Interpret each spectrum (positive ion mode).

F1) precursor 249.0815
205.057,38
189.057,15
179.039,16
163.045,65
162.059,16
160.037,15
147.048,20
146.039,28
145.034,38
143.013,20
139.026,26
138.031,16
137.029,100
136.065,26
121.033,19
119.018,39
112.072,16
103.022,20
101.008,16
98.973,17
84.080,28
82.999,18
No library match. Formula: undetermined. Neutral losses: C6H10O4 to 103.022. Retention time: 0.4 min.

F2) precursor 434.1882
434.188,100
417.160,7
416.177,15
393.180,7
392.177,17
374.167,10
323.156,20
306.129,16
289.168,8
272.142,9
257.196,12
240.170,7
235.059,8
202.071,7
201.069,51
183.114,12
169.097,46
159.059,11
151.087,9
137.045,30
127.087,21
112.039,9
Ion C17H32N5O4S2+, likely [M+H]+ of C17H31N5O4S2; structure open. A better scan would help confirm this. (p = 0.76). Retention time: 0.7 min.
Peaks:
  112.039 C5H6NO2+
  127.087 C6H11N2O+
  151.087 C8H11N2O+
  159.059 C6H11N2OS+
  169.097 C8H13N2O2+
  235.059 C13H15S2+
  240.170 C12H22N3O2+
  257.196 C12H25N4O2+
  272.142 C12H22N3O2S+
  289.168 C12H25N4O2S+
  306.129 C12H24N3O2S2+
  323.156 C12H27N4O2S2+
  374.167 C15H28N5O2S2+ (loss of C2H4O2)
  392.177 C15H30N5O3S2+ (loss of C2H2O)
  416.177 C17H30N5O3S2+ (loss of H2O)
  417.160 C17H29N4O4S2+ (loss of NH3)
  434.188 precursor

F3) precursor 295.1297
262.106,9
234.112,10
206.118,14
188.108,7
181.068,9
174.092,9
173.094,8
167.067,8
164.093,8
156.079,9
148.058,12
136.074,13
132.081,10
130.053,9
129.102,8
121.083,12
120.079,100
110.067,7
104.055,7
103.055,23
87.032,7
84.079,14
Ion C14H19N2O5+, likely [M+H]+ of C14H18N2O5; structure open. A better scan would help confirm this. (p = 0.72). Retention time: 0.9 min.
Peaks:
  120.079 C8H10N+
  129.102 C6H13N2O+
  132.081 C9H10N+
  136.074 C8H10NO+
  156.079 C11H10N+
  173.094 C12H13O+
  206.118 C12H16NO2+ (loss of C2H3NO3)
  234.112 C13H16NO3+ (loss of CH3NO2)

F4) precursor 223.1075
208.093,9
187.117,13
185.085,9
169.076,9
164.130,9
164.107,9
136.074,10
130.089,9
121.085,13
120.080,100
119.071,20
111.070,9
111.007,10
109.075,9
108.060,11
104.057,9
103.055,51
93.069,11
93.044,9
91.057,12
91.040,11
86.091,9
Ion C11H15N2O3+, likely [M+H]+ of C11H14N2O3; structure open. Likely class: Carboxylic acids and derivatives. (p = 0.85). Retention time: 1.0 min.
Peaks:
  93.044 C5H5N2+
  93.069 C7H9+
  109.075 C6H9N2+
  111.007 C5H3O3+
  119.071 C5H11O3+
  120.080 C8H10N+
  136.074 C8H10NO+ (loss of C3H5NO2)
  164.107 C10H14NO+ (loss of CHNO2)

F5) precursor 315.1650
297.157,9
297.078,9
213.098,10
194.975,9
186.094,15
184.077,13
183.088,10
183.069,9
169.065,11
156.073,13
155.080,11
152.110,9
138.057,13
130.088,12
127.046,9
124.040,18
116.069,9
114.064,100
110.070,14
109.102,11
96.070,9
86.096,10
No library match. Formula: undetermined. By mass alone: 109.102 C8H13+, 86.096 C5H12N+. Retention time: 1.0 min.

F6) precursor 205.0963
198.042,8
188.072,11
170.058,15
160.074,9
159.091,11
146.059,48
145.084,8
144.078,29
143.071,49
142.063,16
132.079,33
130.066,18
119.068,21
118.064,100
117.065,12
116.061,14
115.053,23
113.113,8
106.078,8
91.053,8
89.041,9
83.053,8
Tentatively Tryptophan, NC(Cc1c[nH]c2ccccc12)C(=O)O (C11H12N2O2, [M+H]+). Likely class: Indoles and derivatives. (p = 0.68). Retention time: 1.2 min.
Peaks:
  91.053 C7H7+
  115.053 C9H7+ (loss of C2H6N2O2)
  116.061 C9H8+•
  117.065 C4H9N2O2+ (loss of C7H4)
  118.064 C8H8N+ (loss of C3H5NO2)
  146.059 C9H8NO+ (loss of C2H5NO)
  159.091 C10H11N2+ (loss of CH2O2)
  160.074 C10H10NO+ (loss of CH3NO)
  170.058 C11H8NO+ (loss of H2O + NH3)
Possible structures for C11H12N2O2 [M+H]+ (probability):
  Tryptophan, NC(Cc1c[nH]c2ccccc12)C(=O)O (68%)
  other (32%)

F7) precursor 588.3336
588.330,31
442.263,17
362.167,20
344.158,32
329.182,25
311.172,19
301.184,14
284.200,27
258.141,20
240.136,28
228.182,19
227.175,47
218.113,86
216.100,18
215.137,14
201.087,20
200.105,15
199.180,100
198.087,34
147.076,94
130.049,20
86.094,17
Ion C25H46N7O9+, likely [M+H]+ of C25H45N7O9; structure open. Likely class: Polypeptides. A better scan would help confirm this. (p = 0.85). Retention time: 1.7 min.
Peaks:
  130.049 C5H8NO3+
  147.076 C5H11N2O3+
  198.087 C8H12N3O3+
  199.180 C11H23N2O+
  216.100 C13H14NO2+
  227.175 C12H23N2O2+
  258.141 C6H20N5O6+
  284.200 C19H26NO+
  344.158 C15H24N2O7+•
  362.167 C13H24N5O7+
  442.263 C20H36N5O6+
  588.330 precursor

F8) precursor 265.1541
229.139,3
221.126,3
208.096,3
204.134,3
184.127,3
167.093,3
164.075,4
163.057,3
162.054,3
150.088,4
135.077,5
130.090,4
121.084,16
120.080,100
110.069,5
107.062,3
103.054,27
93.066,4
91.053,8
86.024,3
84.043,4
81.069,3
Tentatively Phenylalanylvaline, CC(C)C(NC(=O)C(N)Cc1ccccc1)C(=O)O or a related isomer (C14H20N2O3, [M+H]+). Likely class: Carboxylic acids and derivatives. (p = 0.62). Retention time: 1.7 min.
Peaks:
  84.043 C4H6NO+
  91.053 C7H7+
  103.054 C8H7+
  120.080 C8H10N+
Possible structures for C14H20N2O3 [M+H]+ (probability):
  Phenylalanylvaline, CC(C)C(NC(=O)C(N)Cc1ccccc1)C(=O)O (62%)
  other (38%)

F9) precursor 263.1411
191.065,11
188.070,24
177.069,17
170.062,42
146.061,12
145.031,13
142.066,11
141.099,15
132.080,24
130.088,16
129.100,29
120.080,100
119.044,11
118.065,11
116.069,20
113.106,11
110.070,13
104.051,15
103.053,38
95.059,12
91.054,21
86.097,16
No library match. Formula candidates: C11H23N2O3S+ (score 0.13, explains 60%). By mass alone: 118.065 C8H8N+, 113.106 C6H13N2+, 103.053 C8H7+, 91.054 C7H7+, 86.097 C5H12N+. Commonly read as 91.054 (benzyl or tropylium), 86.097 (leucine or isoleucine immonium), though other structures fit. Retention time: 1.8 min.

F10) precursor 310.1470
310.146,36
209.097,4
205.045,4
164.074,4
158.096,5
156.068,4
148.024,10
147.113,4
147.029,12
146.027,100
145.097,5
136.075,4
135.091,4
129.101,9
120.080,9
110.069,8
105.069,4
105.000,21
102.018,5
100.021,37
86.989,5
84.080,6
Tentative composition C16H24NO3S+. (p = 0.55). Retention time: 1.8 min.
Peaks:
  84.080 C5H10N+
  86.989 C3H3OS+
  100.021 C4H6NS+
  102.018 C3H4NO3+
  105.000 C3H5O2S+
  120.080 C8H10N+
  146.027 C5H8NO2S+
  158.096 C11H12N+
  209.097 C12H17OS+
  310.146 precursor
Possible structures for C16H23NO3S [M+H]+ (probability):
  CCC(C)(C)c1ccc(OCC2NC(C(=O)O)CS2)cc1 (14%)
  other (86%)

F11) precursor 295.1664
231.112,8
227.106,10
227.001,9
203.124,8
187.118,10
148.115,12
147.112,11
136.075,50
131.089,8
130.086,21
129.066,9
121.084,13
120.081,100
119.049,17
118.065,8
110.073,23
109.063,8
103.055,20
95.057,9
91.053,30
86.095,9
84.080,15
[M+H]+ of C15H22N2O4; probably H-Tyr-Leu-OH, CC(C)CC(NC(=O)C(N)Cc1ccc(O)cc1)C(=O)O or a near isomer. Likely class: Carboxylic acids and derivatives. A better scan would help confirm this. (p = 0.86). Retention time: 1.8 min.
Peaks:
  84.080 C5H10N+
  86.095 C5H12N+
  91.053 C7H7+
  109.063 C7H9O+
  118.065 C8H8N+
  119.049 C8H7O+
  120.081 C8H10N+
  129.066 C5H9N2O2+
  130.086 C6H12NO2+
  136.075 C8H10NO+
  147.112 C6H15N2O2+
  231.112 C13H15N2O2+ (loss of C2H8O2)
Possible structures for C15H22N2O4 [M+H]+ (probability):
  H-Tyr-Leu-OH, CC(C)CC(NC(=O)C(N)Cc1ccc(O)cc1)C(=O)O (33%)
  H-Tyr-Ile-OH, CCC(C)C(NC(=O)C(N)Cc1ccc(O)cc1)C(=O)O (8%)
  other (59%)

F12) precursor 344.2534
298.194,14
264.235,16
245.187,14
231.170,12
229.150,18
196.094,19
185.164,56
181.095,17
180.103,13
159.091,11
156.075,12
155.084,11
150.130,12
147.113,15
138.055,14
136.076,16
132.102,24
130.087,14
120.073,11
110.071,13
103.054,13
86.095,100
Tentative composition C17H34N3O4+. A better scan would help confirm this. (p = 0.74). Retention time: 2.0 min.
Peaks:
  86.095 C5H12N+
  103.054 C8H7+
  110.071 C5H8N3+
  130.087 C6H12NO2+
  132.102 C6H14NO2+
  136.076 C8H10NO+
  147.113 C6H15N2O2+
  155.084 C12H11+
  156.075 C6H10N3O2+
  159.091 C10H11N2+
  181.095 C9H13N2O2+
  185.164 C10H21N2O+
  231.170 C11H23N2O3+
  245.187 C15H23N3+•

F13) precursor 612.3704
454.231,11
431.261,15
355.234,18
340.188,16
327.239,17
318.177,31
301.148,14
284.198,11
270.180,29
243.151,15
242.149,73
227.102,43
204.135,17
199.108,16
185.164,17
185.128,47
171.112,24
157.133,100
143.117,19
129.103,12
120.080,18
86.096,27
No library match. Formula: undetermined. By mass alone: 157.133 C8H17N2O+, 120.080 C8H10N+, 86.096 C5H12N+. Commonly read as 120.080 (phenylalanine immonium), 86.096 (leucine or isoleucine immonium), though other structures fit. Retention time: 2.1 min.

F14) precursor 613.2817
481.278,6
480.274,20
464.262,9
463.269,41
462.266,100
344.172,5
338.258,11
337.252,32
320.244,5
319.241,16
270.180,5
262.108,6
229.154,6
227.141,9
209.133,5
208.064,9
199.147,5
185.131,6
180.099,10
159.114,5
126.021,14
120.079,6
Tentatively 3-Sulfocholyltaurine, CC(CCC(=O)NCCS(=O)(=O)O)C1CCC2C3C(O)CC4CC(OS(=O)(=O)O)CCC4(C)C3CC(O)C12C or a related isomer (C26H45NO10S2, [M+NH4]+). Likely class: Steroids and steroid derivatives. (p = 0.52). Retention time: 2.2 min.
Peaks:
  126.021 C2H8NO3S+
  185.131 C14H17+
  199.147 C15H19+
  208.064 C7H14NO4S+
  227.141 C16H19O+
  229.154 C11H21N2O3+
  262.108 C11H20NO4S+
  344.172 C13H30NO7S+
  464.262 C25H38NO7+
Possible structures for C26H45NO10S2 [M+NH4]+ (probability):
  3-Sulfocholyltaurine, CC(CCC(=O)NCCS(=O)(=O)O)C1CCC2C3C(O)CC4CC(OS(=O)(=O)O)CCC4(C)C3CC(O)C12C (28%)
  CC(CCC(=O)NCCS(=O)(=O)O)C1CCC2C3C(OS(=O)(=O)O)CC4CC(O)CCC4(C)C3CC(O)C12C (14%)
  CC(CCC(=O)NCCS(=O)(=O)O)C1CCC2C3C(O)CC4CC(O)CCC4(C)C3CC(OS(=O)(=O)O)C12C (in silico) (3%)
  other (55%)

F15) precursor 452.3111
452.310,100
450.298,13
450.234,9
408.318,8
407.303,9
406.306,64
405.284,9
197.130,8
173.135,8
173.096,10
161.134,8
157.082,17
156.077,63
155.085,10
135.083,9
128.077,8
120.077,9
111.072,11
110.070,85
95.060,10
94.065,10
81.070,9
Ion C24H42N3O5+, likely [M+H]+ of C24H41N3O5; structure open. (p = 0.77). Retention time: 2.3 min.
Peaks:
  81.070 C6H9+
  94.065 C6H8N+
  95.060 C5H7N2+
  110.070 C5H8N3+
  155.085 C12H11+
  173.096 C12H13O+
  406.306 C23H40N3O3+ (loss of CH2O2)
  408.318 C23H42N3O3+ (loss of CO2)
  452.310 precursor
Possible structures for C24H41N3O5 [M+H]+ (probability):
  O=C(O)CCCCCCCCCCCCCCCCC(=O)NC(Cc1cnc[nH]1)C(=O)O (in silico) (11%)
  other (89%)

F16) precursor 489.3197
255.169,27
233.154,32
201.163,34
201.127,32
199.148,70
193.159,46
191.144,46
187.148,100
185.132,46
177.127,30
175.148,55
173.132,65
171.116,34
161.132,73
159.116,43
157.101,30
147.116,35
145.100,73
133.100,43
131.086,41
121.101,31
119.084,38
Ion C29H45O6+, likely [M+H]+ of C29H44O6; structure open. (p = 0.72). Retention time: 2.6 min.
Peaks:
  121.101 C9H13+
  133.100 C10H13+
  145.100 C11H13+
  147.116 C11H15+
  157.101 C12H13+
  159.116 C12H15+
  161.132 C12H17+
  171.116 C13H15+
  173.132 C13H17+
  175.148 C13H19+
  177.127 C12H17O+
  185.132 C14H17+
  187.148 C14H19+
  199.148 C15H19+
  201.127 C14H17O+
  201.163 C15H21+
Possible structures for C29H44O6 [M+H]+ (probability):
  CC1(C)CCC2(C(=O)O)CCC3=C(CCC4C3(C)CCC3C4(C)CC(O)C(O)C3(C)C(=O)O)C2C1 (30%)
  other (70%)

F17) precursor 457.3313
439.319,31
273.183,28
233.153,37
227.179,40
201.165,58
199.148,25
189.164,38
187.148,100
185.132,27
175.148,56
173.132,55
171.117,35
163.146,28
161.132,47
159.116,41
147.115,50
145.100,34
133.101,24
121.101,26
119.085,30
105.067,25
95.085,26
Ion C29H45O4+, likely [M+H]+ of C29H44O4; structure open. (p = 0.86). Retention time: 2.7 min.
Peaks:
  95.085 C7H11+
  119.085 C9H11+
  121.101 C9H13+
  133.101 C10H13+
  145.100 C11H13+
  147.115 C11H15+
  159.116 C12H15+
  161.132 C12H17+
  171.117 C13H15+
  173.132 C13H17+
  175.148 C13H19+
  185.132 C14H17+
  187.148 C14H19+
  189.164 C14H21+
  199.148 C15H19+
  227.179 C17H23+
  233.153 C15H21O2+
  273.183 C18H25O2+
  439.319 C29H43O3+ (loss of H2O)
Possible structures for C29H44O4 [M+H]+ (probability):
  30-Norhederagenin, C=C1CCC2(C(=O)O)CCC3(C)C(=CCC4C5(C)CCC(O)C(C)(CO)C5CCC43C)C2C1 (17%)
  other (83%)

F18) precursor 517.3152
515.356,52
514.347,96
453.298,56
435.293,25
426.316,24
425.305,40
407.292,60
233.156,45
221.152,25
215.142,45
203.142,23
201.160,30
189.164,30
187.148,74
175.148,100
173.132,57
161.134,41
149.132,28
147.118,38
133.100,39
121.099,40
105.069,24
Ion C30H45O7+, likely [M+H]+ of C30H44O7; structure open. (p = 0.89). Retention time: 2.7 min.
Peaks:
  105.069 C8H9+
  133.100 C10H13+
  149.132 C11H17+
  173.132 C13H17+
  175.148 C13H19+
  187.148 C14H19+
  203.142 C14H19O+
  215.142 C15H19O+
  221.152 C14H21O2+
  407.292 C28H39O2+
  425.305 C28H41O3+ (loss of C2H4O4)
  453.298 C29H41O4+ (loss of CH2O2 + H2O)

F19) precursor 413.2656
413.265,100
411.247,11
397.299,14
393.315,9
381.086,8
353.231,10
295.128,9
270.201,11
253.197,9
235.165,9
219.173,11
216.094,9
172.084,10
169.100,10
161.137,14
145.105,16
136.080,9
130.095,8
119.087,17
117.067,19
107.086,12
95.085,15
Ion C24H38NaO4+, likely [M+Na]+ of C24H38O4; structure open. Retention time: 3.0 min.

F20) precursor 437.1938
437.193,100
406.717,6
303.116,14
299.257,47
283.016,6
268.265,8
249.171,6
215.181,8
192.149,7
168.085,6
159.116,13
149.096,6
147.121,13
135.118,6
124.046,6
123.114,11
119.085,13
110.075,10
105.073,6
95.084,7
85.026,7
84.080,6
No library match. Formula: undetermined. By mass alone: 159.116 C12H15+, 149.096 C10H13O+, 119.085 C9H11+, 84.080 C5H10N+. Retention time: 3.1 min.

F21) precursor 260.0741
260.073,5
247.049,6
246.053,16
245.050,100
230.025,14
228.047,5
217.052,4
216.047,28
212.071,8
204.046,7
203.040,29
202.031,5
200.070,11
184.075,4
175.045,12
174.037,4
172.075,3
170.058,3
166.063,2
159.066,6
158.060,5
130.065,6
Ion C14H14NO2S+, likely [M+H]+ of C14H13NO2S; structure open. (p = 0.87). Retention time: 3.2 min.
Peaks:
  130.065 C9H8N+
  158.060 C10H8NO+
  175.045 C10H9NS+•
  200.070 C12H10NO2+ (loss of C2H4S)
  202.031 C11H8NOS+ (loss of C3H6O)
  203.040 C11H9NOS+•
  212.071 C13H10NO2+ (loss of CH4S)
  216.047 C12H10NOS+ (loss of C2H4O)
  228.047 C13H10NOS+ (loss of CH4O)
  230.025 C12H8NO2S+ (loss of C2H6)
  245.050 C13H11NO2S+•
  260.073 precursor

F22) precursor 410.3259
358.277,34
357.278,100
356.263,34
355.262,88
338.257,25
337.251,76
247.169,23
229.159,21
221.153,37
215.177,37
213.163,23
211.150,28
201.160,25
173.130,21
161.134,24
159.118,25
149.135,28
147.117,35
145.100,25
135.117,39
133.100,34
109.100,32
[M+NH4]+ of C24H40O4; probably Deoxycholic acid, CC(CCC(=O)O)C1CCC2C3CCC4CC(O)CCC4(C)C3CC(O)C12C or a near isomer. Some main peaks are unassigned, so the spectrum may be mixed. Retention time: 3.3 min.

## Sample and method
Organism or sample type: Mus musculus
Mass spectrometer: impact
Study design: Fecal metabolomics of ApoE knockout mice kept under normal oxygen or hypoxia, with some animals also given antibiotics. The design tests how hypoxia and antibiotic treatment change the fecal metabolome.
Genotype: ApoE knockout
Material: feces
Study: ApoE-Knockout Mice Hypoxia Antibiotics
Tags: Fecal, Mouse, Hypoxia
